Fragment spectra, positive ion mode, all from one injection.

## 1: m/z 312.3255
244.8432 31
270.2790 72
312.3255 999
Tentative composition C20H42NO+. This scan alone may not settle the call. Elutes at 8.8 min.
Assigned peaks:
- 312.3255 = C20H42NO+ (precursor)
- 270.2790 = C17H36NO+ (C3H6 lost)
Structure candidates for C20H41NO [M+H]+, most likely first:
- N-propan-2-ylheptadecanamide, CCCCCCCCCCCCCCCCC(=O)NC(C)C, p=0.06
- N-propylheptadecanamide, CCCCCCCCCCCCCCCCC(=O)NCCC, p=0.04
- none of these, p=0.90

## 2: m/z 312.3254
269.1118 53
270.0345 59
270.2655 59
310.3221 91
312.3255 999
Tentative composition C20H42NO+. This scan alone may not settle the call. Elutes at 8.9 min.

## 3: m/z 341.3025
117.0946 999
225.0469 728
The ion is C21H41O3+. May be an in-source fragment. Elutes at 9.6 min.

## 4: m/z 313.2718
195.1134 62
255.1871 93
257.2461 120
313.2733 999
Tentative composition C19H37O3+. This scan alone may not settle the call. Elutes at 9.1 min.

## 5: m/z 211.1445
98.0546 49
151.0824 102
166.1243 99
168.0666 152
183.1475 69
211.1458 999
Tentative composition C11H19N2O2+. This scan alone may not settle the call. Elutes at 9.7 min.

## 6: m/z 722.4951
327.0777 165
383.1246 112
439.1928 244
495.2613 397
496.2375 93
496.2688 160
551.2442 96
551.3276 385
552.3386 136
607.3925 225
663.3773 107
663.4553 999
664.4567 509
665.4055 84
Tentative formulas, best first: C37H73NO10P+ 0.21. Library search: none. Elutes at 9.1 min.

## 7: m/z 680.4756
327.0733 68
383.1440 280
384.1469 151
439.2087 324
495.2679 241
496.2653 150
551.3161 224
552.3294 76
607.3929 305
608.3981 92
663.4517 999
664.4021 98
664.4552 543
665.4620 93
Tentative composition C42H67NO4P+. Elutes at 9.1 min.
Assigned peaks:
- 664.4552 = C41H63NO4P+ (CH4 lost)
- 663.4517 = C42H64O4P+ (NH3 lost)
- 607.3929 = C38H56O4P+ (C4H11N lost)
- 552.3294 = C33H47NO4P+
- 496.2653 = C29H39NO4P+
- 495.2679 = C30H40O4P+
- 383.1440 = C22H24O4P+

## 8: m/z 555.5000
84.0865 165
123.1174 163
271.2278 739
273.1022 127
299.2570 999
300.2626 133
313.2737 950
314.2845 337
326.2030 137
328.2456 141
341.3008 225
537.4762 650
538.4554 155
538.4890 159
Tentative composition C34H67O5+. Elutes at 9.1 min.
Assigned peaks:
- 341.3008 = C21H41O3+
- 313.2737 = C19H37O3+
- 299.2570 = C18H35O3+
- 271.2278 = C16H31O3+
- 123.1174 = C9H15+

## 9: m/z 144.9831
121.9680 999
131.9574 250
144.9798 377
Tentative composition C5H2N2NaS+. This scan alone may not settle the call. Much of the strong signal is not assigned to this ion. Elutes at 8.9 min.

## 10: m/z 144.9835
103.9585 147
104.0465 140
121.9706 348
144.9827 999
Tentative composition C5H2N2NaS+. Elutes at 9.1 min.

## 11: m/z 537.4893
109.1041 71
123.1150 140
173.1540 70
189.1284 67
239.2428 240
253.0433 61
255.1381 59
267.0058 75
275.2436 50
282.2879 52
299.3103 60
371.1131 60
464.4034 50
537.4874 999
Tentative composition C34H65O4+. Another ion of the same compound would help confirm this. Elutes at 9.1 min.

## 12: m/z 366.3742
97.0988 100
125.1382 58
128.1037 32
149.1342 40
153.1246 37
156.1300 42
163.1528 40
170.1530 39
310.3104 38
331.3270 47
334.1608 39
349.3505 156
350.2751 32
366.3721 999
Tentative composition C24H48NO+. This scan alone may not settle the call. Elutes at 9.0 min.

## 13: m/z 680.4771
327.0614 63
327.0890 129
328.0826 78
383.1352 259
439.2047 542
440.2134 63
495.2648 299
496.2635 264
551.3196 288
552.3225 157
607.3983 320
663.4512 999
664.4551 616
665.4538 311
Tentative composition C42H67NO4P+. This scan alone may not settle the call. Elutes at 9.1 min.
Assigned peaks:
- 664.4551 = C41H63NO4P+ (CH4 lost)
- 663.4512 = C42H64O4P+ (NH3 lost)
- 552.3225 = C33H47NO4P+
- 496.2635 = C29H39NO4P+
- 495.2648 = C30H40O4P+
- 439.2047 = C26H32O4P+

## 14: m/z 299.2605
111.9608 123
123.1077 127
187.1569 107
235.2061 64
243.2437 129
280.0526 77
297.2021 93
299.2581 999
Tentative composition C18H35O3+. This scan alone may not settle the call. Elutes at 9.1 min.

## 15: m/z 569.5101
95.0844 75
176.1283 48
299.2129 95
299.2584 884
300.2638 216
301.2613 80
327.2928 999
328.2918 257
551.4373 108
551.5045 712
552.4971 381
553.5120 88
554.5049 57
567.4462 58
Tentative composition C35H69O5+. Elutes at 9.3 min.
Assigned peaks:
- 551.5045 = C35H67O4+ (H2O lost)
- 327.2928 = C20H39O3+
- 299.2584 = C18H35O3+
- 95.0844 = C7H11+

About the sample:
Sample origin: Staphylococcus capitis
MS platform: maXis
Preparation in this study: Cultures in Tryptic Soy Broth, freeze-thawed to lyse cells, supernatant cleaned with Phree phospholipid removal plate using methanol, dried, resuspended in methanol with internal standard; LC-MS/MS on maXis qTOF.
Sample: extract: methanol; material: bacterial culture supernatant extract; setting: healthy human skin isolate; medium: Tryptic Soy Broth
Project: Staphylococcus healthy skin isolates
MassIVE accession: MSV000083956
